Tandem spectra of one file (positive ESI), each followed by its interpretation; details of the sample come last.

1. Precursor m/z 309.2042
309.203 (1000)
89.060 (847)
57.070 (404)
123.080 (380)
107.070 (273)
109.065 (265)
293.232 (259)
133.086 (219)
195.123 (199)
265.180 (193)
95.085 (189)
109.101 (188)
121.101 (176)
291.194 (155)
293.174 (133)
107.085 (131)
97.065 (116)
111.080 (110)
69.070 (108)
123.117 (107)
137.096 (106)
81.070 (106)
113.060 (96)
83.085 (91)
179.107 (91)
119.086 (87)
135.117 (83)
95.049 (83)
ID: Precursor loses H2O to 291.194. Fragments with one fitting formula: 135.117 C10H15+, 133.086 C6H13O3+, 123.080 C8H11O+, 113.060 C6H9O2+, 111.080 C7H11O+, 109.101 C8H13+, 109.065 C7H9O+, 107.085 C8H11+, 107.070 C4H11O3+, 97.065 C6H9O+, 95.085 C7H11+, 95.049 C6H7O+, 89.060 C4H9O2+, 83.085 C6H11+, 81.070 C6H9+, 69.070 C5H9+, 57.070 C4H9+. No confident formula. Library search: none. tR 253 s.

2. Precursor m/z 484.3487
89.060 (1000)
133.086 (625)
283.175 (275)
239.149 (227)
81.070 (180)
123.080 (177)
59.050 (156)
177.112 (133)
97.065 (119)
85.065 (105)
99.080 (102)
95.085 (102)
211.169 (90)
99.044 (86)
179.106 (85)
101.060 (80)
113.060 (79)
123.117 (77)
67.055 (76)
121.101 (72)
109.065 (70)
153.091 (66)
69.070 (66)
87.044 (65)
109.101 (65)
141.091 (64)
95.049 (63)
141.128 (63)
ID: Fragments with one fitting formula: 153.091 C9H13O2+, 141.128 C9H17O+, 141.091 C8H13O2+, 133.086 C6H13O3+, 123.080 C8H11O+, 113.060 C6H9O2+, 109.101 C8H13+, 109.065 C7H9O+, 101.060 C5H9O2+, 99.080 C6H11O+, 99.044 C5H7O2+, 97.065 C6H9O+, 95.085 C7H11+, 95.049 C6H7O+, 89.060 C4H9O2+, 87.044 C4H7O2+, 85.065 C5H9O+, 81.070 C6H9+, 69.070 C5H9+, 67.055 C5H7+, 59.050 C3H7O+. Tentative formulas, best first: C23H50NO9+ (100% of fragment height). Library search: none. tR 243 s.

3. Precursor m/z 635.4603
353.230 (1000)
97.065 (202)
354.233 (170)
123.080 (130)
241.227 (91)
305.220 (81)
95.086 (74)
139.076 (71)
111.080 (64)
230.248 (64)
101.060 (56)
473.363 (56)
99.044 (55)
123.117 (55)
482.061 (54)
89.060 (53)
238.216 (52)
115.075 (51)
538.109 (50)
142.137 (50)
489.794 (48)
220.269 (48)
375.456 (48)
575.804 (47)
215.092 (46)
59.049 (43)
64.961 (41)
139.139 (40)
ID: Fragments with one fitting formula: 139.076 C8H11O2+, 123.080 C8H11O+, 115.075 C6H11O2+, 111.080 C7H11O+, 101.060 C5H9O2+, 99.044 C5H7O2+, 97.065 C6H9O+, 95.086 C7H11+, 89.060 C4H9O2+. No confident formula. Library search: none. tR 248 s.

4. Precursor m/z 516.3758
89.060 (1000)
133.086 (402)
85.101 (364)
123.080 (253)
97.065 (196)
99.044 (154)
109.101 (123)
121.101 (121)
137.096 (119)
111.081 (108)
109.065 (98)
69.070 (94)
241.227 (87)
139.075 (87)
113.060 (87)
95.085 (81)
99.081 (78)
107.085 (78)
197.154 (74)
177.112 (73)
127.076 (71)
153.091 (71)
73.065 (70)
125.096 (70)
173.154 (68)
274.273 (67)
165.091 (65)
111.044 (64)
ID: Best ion formula, uncertain: C24H54NO10+. tR 248 s.
Possible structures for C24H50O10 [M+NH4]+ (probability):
  CCCCCCOCCOCCOCCOCCOCCOCCOCCOCCOCCO 0.23
  CCC(C)CCOCCOCCOCCOCCOCCOCCOCCOCCOCCO (in silico) 0.03
  none of these 0.74
Fragment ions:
  69.070 C5H9+
  73.065 C4H9O+
  85.101 C6H13+
  89.060 C4H9O2+
  95.085 C7H11+
  97.065 C6H9O+
  99.044 C5H7O2+
  99.081 C6H11O+
  107.085 C8H11+
  109.065 C7H9O+
  109.101 C8H13+
  111.044 C6H7O2+
  111.081 C7H11O+
  113.060 C6H9O2+
  123.080 C8H11O+
  125.096 C8H13O+
  127.076 C7H11O2+
  133.086 C6H13O3+
  137.096 C9H13O+
  139.075 C8H11O2+
  153.091 C9H13O2+
  165.091 C10H13O2+
  173.154 C10H21O2+
  177.112 C8H17O4+
  197.154 C12H21O2+
  274.273 C16H36NO2+

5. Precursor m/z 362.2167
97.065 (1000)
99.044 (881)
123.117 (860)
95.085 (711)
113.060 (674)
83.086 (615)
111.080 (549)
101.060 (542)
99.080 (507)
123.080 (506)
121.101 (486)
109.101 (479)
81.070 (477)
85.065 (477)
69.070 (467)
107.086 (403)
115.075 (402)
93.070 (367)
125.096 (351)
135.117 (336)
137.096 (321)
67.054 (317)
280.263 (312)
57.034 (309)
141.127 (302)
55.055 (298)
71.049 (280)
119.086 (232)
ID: Likely formula C17H28O7 ([M+NH4]+, ion C17H32NO7+). A better scan would help confirm this. tR 243 s.
Fragment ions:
  55.055 C4H7+
  57.034 C3H5O+
  67.054 C5H7+
  69.070 C5H9+
  71.049 C4H7O+
  81.070 C6H9+
  83.086 C6H11+
  85.065 C5H9O+
  93.070 C7H9+
  95.085 C7H11+
  97.065 C6H9O+
  99.044 C5H7O2+
  99.080 C6H11O+
  101.060 C5H9O2+
  107.086 C8H11+
  109.101 C8H13+
  111.080 C7H11O+
  113.060 C6H9O2+
  115.075 C6H11O2+
  119.086 C9H11+
  123.080 C8H11O+
  125.096 C8H13O+
  135.117 C10H15+
  137.096 C9H13O+
  141.127 C9H17O+

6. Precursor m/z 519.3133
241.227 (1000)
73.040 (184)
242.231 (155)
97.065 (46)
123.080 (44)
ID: Fragments with one fitting formula: 73.040 C2H5N2O+. Tentative formulas, best first: C22H43N6O8+ (91% of fragment height). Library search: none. tR 246 s.

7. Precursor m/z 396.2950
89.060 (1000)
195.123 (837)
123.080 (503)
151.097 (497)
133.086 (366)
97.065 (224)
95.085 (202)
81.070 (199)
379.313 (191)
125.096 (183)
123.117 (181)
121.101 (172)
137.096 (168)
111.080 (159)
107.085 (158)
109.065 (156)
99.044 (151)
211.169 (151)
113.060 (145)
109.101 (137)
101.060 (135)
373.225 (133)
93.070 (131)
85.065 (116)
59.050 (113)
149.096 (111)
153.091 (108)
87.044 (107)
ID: Best ion formula, uncertain: C19H42NO7+. The call may need more than this one scan. tR 243 s.
Fragment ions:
  59.050 C3H7O+
  81.070 C6H9+
  85.065 C5H9O+
  87.044 C4H7O2+
  89.060 C4H9O2+
  93.070 C7H9+
  95.085 C7H11+
  97.065 C6H9O+
  99.044 C5H7O2+
  101.060 C5H9O2+
  107.085 C8H11+
  109.065 C7H9O+
  109.101 C8H13+
  111.080 C7H11O+
  113.060 C6H9O2+
  123.080 C8H11O+
  125.096 C8H13O+
  133.086 C6H13O3+
  137.096 C9H13O+
  149.096 C10H13O+
  151.097 C6H15O4+
  153.091 C9H13O2+
  195.123 C8H19O5+
  211.169 C13H23O2+

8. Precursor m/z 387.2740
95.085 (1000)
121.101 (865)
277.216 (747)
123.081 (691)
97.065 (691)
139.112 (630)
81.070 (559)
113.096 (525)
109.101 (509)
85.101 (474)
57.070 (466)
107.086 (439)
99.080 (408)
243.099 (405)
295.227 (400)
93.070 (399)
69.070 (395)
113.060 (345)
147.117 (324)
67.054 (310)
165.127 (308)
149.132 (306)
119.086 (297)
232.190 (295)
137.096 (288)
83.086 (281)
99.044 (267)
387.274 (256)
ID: Best ion formula, uncertain: C21H39O6+. tR 246 s.
Fragment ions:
  57.070 C4H9+
  67.054 C5H7+
  69.070 C5H9+
  81.070 C6H9+
  83.086 C6H11+
  85.101 C6H13+
  93.070 C7H9+
  95.085 C7H11+
  97.065 C6H9O+
  99.044 C5H7O2+
  99.080 C6H11O+
  107.086 C8H11+
  109.101 C8H13+
  113.060 C6H9O2+
  113.096 C7H13O+
  119.086 C9H11+
  123.081 C8H11O+
  137.096 C9H13O+
  139.112 C9H15O+
  147.117 C11H15+
  149.132 C11H17+
  165.127 C11H17O+
  277.216 C18H29O2+
  295.227 C18H31O3+ (loss of C3H8O3)
  387.274 C21H39O6+ precursor

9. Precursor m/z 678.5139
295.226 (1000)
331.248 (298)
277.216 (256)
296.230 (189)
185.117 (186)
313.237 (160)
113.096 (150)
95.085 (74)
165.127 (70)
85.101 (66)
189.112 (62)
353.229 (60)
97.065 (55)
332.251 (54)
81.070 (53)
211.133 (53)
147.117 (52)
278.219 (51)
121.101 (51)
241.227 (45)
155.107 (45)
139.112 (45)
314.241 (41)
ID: Fragments with one fitting formula: 165.127 C11H17O+, 147.117 C11H15+, 113.096 C7H13O+, 97.065 C6H9O+, 95.085 C7H11+, 85.101 C6H13+, 81.070 C6H9+. No confident formula. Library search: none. tR 247 s.

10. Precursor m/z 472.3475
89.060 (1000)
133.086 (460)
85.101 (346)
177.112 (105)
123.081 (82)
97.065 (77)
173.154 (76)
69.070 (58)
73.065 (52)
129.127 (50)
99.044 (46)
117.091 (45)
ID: Tentatively CCCCCCOCCOCCOCCOCCOCCOCCOCCOCCO (C22H46O9, [M+NH4]+). Likely class: Organooxygen compounds. tR 246 s.
Possible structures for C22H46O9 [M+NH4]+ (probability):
  CCCCCCOCCOCCOCCOCCOCCOCCOCCOCCO 0.56
  CCC(C)CCOCCOCCOCCOCCOCCOCCOCCOCCO 0.08
  none of these 0.36
Fragment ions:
  69.070 C5H9+
  73.065 C4H9O+
  85.101 C6H13+
  89.060 C4H9O2+
  97.065 C6H9O+
  99.044 C5H7O2+
  117.091 C6H13O2+
  123.081 C8H11O+
  129.127 C8H17O+
  133.086 C6H13O3+
  173.154 C10H21O2+
  177.112 C8H17O4+

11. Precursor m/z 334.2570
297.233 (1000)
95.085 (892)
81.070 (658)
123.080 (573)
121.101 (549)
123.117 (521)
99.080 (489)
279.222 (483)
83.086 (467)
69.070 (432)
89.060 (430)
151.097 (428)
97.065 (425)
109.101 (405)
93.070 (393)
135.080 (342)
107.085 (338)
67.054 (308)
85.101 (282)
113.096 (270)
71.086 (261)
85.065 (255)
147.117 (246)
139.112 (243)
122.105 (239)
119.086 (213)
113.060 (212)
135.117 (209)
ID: Best ion formula, uncertain: C17H36NO5+. This ion alone may not settle the call. tR 244 s.
Fragment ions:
  67.054 C5H7+
  69.070 C5H9+
  71.086 C5H11+
  81.070 C6H9+
  83.086 C6H11+
  85.065 C5H9O+
  85.101 C6H13+
  93.070 C7H9+
  95.085 C7H11+
  97.065 C6H9O+
  99.080 C6H11O+
  107.085 C8H11+
  109.101 C8H13+
  113.060 C6H9O2+
  113.096 C7H13O+
  119.086 C9H11+
  123.080 C8H11O+
  135.080 C9H11O+
  135.117 C10H15+
  139.112 C9H15O+
  147.117 C11H15+
  151.097 C6H15O4+

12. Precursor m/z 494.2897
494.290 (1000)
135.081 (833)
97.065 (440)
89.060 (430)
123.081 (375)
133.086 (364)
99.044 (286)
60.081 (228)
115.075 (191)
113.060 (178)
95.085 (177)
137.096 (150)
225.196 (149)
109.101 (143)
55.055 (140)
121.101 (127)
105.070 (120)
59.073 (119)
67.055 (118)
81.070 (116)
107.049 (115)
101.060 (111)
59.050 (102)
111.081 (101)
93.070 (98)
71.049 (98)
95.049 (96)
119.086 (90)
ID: Fragments with one fitting formula: 137.096 C9H13O+, 135.081 C9H11O+, 133.086 C6H13O3+, 123.081 C8H11O+, 119.086 C9H11+, 115.075 C6H11O2+, 113.060 C6H9O2+, 111.081 C7H11O+, 109.101 C8H13+, 107.049 C7H7O+, 105.070 C8H9+, 101.060 C5H9O2+, 99.044 C5H7O2+, 97.065 C6H9O+, 95.085 C7H11+, 95.049 C6H7O+, 93.070 C7H9+, 89.060 C4H9O2+, 81.070 C6H9+, 71.049 C4H7O+, 67.055 C5H7+, 60.081 C3H10N+, 59.050 C3H7O+, 55.055 C4H7+. No confident formula. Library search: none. tR 252 s.

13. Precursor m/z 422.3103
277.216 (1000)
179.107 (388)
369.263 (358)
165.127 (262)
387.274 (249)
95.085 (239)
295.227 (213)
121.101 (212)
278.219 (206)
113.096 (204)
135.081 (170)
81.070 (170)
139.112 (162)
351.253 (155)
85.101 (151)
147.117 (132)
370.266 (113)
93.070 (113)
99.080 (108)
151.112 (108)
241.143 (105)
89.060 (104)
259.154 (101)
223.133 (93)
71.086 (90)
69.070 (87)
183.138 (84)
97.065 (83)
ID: Precursor loses H2O + NH3 to 387.274. Tentative formulas, best first: C21H44NO7+ (91% of fragment height). If right, neutral C21H40O7, [M+NH4]+. Assuming C21H44NO7+: peaks explained: 387.274 C21H39O6+, 369.263 C21H37O5+, 351.253 C21H35O4+, 295.227 C18H31O3+, 277.216 C18H29O2+, 223.133 C13H19O3+, 183.138 C11H19O2+, 179.107 C11H15O2+, 165.127 C11H17O+, 151.112 C10H15O+, 147.117 C11H15+, 139.112 C9H15O+, 135.081 C9H11O+, 113.096 C7H13O+, 99.080 C6H11O+, 97.065 C6H9O+, 95.085 C7H11+, 93.070 C7H9+, 89.060 C4H9O2+, 85.101 C6H13+, 81.070 C6H9+, 71.086 C5H11+, 69.070 C5H9+. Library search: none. tR 248 s.

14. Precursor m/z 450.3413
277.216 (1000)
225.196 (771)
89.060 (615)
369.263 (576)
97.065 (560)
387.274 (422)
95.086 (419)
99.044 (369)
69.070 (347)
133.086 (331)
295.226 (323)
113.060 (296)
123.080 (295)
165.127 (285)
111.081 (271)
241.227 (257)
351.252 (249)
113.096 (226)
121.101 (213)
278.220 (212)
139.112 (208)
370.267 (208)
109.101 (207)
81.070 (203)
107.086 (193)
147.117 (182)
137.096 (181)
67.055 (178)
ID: Fragments with one fitting formula: 165.127 C11H17O+, 147.117 C11H15+, 139.112 C9H15O+, 137.096 C9H13O+, 133.086 C6H13O3+, 123.080 C8H11O+, 113.096 C7H13O+, 113.060 C6H9O2+, 111.081 C7H11O+, 109.101 C8H13+, 107.086 C8H11+, 99.044 C5H7O2+, 97.065 C6H9O+, 95.086 C7H11+, 89.060 C4H9O2+, 81.070 C6H9+, 69.070 C5H9+, 67.055 C5H7+. No confident formula. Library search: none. tR 249 s.

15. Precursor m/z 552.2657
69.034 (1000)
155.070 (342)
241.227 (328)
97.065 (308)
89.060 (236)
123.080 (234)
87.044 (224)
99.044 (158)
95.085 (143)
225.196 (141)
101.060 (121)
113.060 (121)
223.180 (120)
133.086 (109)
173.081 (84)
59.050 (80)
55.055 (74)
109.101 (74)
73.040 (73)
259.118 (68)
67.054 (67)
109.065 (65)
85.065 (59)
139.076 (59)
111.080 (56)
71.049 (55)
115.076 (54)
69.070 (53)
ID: Fragments with one fitting formula: 173.081 C8H13O4+, 155.070 C8H11O3+, 139.076 C8H11O2+, 133.086 C6H13O3+, 123.080 C8H11O+, 115.076 C6H11O2+, 113.060 C6H9O2+, 111.080 C7H11O+, 109.101 C8H13+, 109.065 C7H9O+, 101.060 C5H9O2+, 99.044 C5H7O2+, 97.065 C6H9O+, 95.085 C7H11+, 89.060 C4H9O2+, 87.044 C4H7O2+, 85.065 C5H9O+, 73.040 C2H5N2O+, 71.049 C4H7O+, 69.070 C5H9+, 69.034 C4H5O+, 67.054 C5H7+, 59.050 C3H7O+, 55.055 C4H7+. Tentative formulas, best first: C25H38N5O9+ (100% of fragment height). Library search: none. tR 246 s.

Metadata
Mass spectrometer: Q Exactive
Run details: run type: blank
Dataset: Mice GI lumen contents
